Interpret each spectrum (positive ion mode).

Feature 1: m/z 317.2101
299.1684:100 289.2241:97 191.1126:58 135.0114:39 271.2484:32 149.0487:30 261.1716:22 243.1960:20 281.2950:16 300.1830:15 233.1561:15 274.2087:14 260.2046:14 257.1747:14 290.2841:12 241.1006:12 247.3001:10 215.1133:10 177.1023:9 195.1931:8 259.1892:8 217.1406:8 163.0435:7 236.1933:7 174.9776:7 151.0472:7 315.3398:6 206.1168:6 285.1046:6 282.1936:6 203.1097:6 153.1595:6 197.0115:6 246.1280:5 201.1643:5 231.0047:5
Best ion formula, uncertain: C20H29O3+. This scan alone may not settle the call. RT = 1185 s

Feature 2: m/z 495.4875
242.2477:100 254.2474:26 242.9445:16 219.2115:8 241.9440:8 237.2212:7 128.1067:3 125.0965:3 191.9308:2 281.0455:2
Best ion formula, uncertain: C31H63N2O2+. Confidence 0.80. RT = 1199 s.
Peak assignments: 254.2474 C16H32NO+; 242.2477 C15H32NO+; 237.2212 C16H29O+; 219.2115 C16H27+
Chance of each structure for C31H62N2O2 [M+H]+: N-[(pentadecanoylamino)methyl]pentadecanamide, CCCCCCCCCCCCCCC(=O)NCNC(=O)CCCCCCCCCCCCCC 0.24; none of these 0.76

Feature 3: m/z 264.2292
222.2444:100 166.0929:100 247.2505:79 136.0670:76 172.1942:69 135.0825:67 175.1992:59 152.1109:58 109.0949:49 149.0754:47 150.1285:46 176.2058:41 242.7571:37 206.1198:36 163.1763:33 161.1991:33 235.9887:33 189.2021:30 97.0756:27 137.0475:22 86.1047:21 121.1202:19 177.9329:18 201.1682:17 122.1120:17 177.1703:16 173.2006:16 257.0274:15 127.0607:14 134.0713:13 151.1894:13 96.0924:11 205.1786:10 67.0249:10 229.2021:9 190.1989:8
Best ion formula, uncertain: C15H31NNaO+. This ion alone may not settle the call. RT = 1210 s

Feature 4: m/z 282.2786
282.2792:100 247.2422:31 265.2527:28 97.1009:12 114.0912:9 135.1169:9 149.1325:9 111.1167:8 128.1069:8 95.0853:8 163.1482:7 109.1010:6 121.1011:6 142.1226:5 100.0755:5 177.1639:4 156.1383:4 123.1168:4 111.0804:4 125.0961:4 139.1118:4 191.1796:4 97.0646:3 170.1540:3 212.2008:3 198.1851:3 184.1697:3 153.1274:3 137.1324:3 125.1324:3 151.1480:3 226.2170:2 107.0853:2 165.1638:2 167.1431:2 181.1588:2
A weak lead: FA 18:1 amide, C18H35NO, [M+H]+. Confidence 0.61. RT = 1216 s.
Peak assignments: 282.2792 C18H36NO+ (precursor); 265.2527 C18H33O+ loss of NH3; 247.2422 C18H31+ loss of H2O + NH3; 226.2170 C14H28NO+ loss of C4H8; 212.2008 C13H26NO+ loss of C5H10; 198.1851 C12H24NO+ loss of C6H12; 184.1697 C11H22NO+ loss of C7H14; 181.1588 C12H21O+ loss of C6H15N; 170.1540 C10H20NO+ loss of C8H16; 167.1431 C11H19O+ loss of C7H17N; 165.1638 C12H21+ loss of C6H15NO; 156.1383 C9H18NO+ loss of C9H18; 153.1274 C10H17O+ loss of C8H19N; 151.1480 C11H19+ loss of C7H17NO; 149.1325 C11H17+ loss of C7H19NO; 142.1226 C8H16NO+ loss of C10H20; 139.1118 C9H15O+ loss of C9H21N; 137.1324 C10H17+ loss of C8H19NO; 135.1169 C10H15+ loss of C8H21NO; 128.1069 C7H14NO+ loss of C11H22; 125.1324 C9H17+ loss of C9H19NO; 125.0961 C8H13O+ loss of C10H23N; 123.1168 C9H15+ loss of C9H21NO; 121.1011 C9H13+ loss of C9H23NO; 114.0912 C6H12NO+ loss of C12H24; 111.1167 C8H15+ loss of C10H21NO; 111.0804 C7H11O+ loss of C11H25N; 109.1010 C8H13+ loss of C10H23NO; 107.0853 C8H11+ loss of C10H25NO; 100.0755 C5H10NO+ loss of C13H26; 97.1009 C7H13+ loss of C11H23NO; 97.0646 C6H9O+ loss of C12H27N; 95.0853 C7H11+ loss of C11H25NO

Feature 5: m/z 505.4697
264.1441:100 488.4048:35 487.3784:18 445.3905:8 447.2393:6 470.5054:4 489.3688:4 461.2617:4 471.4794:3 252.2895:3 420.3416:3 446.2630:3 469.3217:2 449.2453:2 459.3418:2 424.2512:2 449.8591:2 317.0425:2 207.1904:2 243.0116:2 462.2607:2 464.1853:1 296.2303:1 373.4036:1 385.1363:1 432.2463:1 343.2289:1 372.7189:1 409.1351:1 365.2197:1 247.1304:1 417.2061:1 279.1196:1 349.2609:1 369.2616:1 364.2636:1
Best ion formula, uncertain: C30H62N2NaO2+. This ion alone may not settle the call. Some main peaks are unassigned, so the spectrum may be mixed. RT = 1219 s

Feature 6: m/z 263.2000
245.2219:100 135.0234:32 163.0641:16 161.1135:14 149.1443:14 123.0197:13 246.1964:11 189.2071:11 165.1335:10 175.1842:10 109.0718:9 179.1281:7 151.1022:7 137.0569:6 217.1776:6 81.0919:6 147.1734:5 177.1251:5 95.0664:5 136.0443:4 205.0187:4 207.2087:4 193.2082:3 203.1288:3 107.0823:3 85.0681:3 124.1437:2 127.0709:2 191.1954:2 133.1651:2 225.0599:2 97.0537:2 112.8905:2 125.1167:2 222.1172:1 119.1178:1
The ion is C17H27O2+. This scan alone may not settle the call. Some main peaks are unassigned, so the spectrum may be mixed. RT = 1222 s

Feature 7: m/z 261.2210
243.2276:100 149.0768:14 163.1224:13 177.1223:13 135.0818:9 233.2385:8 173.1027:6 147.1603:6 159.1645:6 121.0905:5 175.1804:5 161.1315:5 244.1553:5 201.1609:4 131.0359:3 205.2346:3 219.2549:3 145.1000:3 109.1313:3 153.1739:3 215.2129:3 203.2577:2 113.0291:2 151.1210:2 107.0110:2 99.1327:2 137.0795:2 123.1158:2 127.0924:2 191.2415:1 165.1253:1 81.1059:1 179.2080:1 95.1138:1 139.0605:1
The ion is C18H29O+. This scan alone may not settle the call. Some main peaks are unassigned, so the spectrum may be mixed. RT = 1224 s

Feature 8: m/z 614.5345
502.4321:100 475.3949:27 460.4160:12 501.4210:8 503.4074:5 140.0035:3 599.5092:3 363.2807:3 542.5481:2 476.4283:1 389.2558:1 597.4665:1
Reads as inorganic or metal-containing ion. This scan alone may not settle the call. Confidence 0.78. RT = 1227 s

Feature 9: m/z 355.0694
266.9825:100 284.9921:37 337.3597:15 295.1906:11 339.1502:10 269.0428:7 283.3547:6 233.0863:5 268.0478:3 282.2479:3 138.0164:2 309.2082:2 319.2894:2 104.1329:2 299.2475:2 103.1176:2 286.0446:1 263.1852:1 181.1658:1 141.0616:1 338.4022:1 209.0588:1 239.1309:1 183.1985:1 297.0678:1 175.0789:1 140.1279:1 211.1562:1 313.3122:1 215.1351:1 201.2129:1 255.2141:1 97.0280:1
Reads as siloxane background ion. This scan alone may not settle the call. Confidence 0.93. RT = 1228 s

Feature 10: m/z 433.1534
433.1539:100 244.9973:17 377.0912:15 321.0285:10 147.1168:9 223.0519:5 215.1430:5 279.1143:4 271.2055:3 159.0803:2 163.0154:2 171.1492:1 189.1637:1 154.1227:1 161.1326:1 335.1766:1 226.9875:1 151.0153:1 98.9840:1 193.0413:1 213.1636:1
Formula candidates: C24H27NaO4P+, score 0.17. Neutral losses: C4H8 to 377.0912. Small ions: 171.1492 C9H19N2O+, 161.1326 C12H17+, 154.1227 C9H16NO+, 147.1168 C11H15+. RT = 1230 s

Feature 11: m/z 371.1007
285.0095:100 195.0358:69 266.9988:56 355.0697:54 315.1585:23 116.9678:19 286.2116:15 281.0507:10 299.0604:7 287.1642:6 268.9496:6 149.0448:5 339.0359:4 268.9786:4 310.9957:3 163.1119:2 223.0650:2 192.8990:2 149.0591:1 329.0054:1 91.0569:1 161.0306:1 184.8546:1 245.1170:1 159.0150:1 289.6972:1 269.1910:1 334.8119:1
Reads as siloxane background ion. Confidence 0.95. RT = 1234 s

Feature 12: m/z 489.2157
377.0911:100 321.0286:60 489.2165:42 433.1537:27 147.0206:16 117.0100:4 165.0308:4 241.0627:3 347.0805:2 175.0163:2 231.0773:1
Formula candidates: C28H35NaO4P+, score 0.13. Neutral losses: C4H8 to 433.1537. RT = 1238 s

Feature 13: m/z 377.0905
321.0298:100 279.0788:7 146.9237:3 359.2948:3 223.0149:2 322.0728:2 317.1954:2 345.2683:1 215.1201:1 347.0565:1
Likely calcium adduct ion: CaC17H21O7+. This scan alone may not settle the call. Confidence 0.77. RT = 1242 s

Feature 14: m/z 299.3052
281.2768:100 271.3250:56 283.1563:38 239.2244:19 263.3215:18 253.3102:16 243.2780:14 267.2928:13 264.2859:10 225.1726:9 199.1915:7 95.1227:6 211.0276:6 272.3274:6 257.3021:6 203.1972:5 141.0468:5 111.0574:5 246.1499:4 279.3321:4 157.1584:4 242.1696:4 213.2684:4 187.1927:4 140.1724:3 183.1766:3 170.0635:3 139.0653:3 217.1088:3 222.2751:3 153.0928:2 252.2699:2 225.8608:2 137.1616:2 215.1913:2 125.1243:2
Best ion formula, uncertain: C18H39N2O+. This scan alone may not settle the call. RT = 1248 s

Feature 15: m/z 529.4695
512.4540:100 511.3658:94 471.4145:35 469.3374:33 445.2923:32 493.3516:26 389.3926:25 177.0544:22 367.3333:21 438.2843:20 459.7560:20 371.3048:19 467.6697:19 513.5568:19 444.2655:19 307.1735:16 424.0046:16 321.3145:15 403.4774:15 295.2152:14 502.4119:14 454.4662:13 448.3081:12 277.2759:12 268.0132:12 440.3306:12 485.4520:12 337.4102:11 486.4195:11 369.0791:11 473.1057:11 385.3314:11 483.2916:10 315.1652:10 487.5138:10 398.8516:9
The ion is C32H62N2NaO2+. This ion alone may not settle the call. RT = 1249 s

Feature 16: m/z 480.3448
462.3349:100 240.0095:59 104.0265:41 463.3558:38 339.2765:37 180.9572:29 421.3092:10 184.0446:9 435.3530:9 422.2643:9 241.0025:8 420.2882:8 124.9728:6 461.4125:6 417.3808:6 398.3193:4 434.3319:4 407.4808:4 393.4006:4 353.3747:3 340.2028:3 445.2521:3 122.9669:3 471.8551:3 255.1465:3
Best ion formula, uncertain: C24H51NO6P+. This scan alone may not settle the call. Confidence 0.73. RT = 1257 s.
Peak assignments: 462.3349 C24H49NO5P+ loss of H2O; 420.2882 C21H43NO5P+ loss of C3H8O

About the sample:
Organism or sample type: Homo sapiens
Mass spectrometer: LTQ Orbitrap Velos
Material: Calu-3 2B4 cells
Time: 18 hours
Treatment: MERS-CoV delta35 mutant infection
Method: lipidomics, positive mode
Study: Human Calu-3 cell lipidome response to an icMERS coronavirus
